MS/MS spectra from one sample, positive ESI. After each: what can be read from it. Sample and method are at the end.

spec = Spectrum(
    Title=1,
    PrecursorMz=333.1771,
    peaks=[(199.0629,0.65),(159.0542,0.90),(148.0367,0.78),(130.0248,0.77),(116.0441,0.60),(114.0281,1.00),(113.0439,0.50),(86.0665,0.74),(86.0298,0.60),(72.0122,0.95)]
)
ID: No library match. Formula: undetermined. It comes off at 0.5 min.

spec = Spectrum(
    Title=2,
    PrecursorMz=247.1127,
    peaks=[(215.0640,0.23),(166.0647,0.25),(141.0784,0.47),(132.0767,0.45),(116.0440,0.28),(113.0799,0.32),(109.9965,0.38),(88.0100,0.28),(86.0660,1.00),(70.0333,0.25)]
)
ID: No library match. Formula: undetermined. It comes off at 0.8 min.

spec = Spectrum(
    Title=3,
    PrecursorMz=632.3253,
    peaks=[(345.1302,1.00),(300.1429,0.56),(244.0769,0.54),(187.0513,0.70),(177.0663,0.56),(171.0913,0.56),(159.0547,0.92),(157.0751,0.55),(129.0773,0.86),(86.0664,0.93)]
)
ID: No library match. Formula: undetermined. Small ions: 171.0913 C11H11N2+. It comes off at 2.4 min.

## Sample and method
Organism or sample type: Clitocybe dilatata
Acquired on: impact HD
Setting: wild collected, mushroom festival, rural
Material: mushroom fruiting body tissue
Extract: methanol
Study: Mount Pisgah Mushrooms 2019 Samples
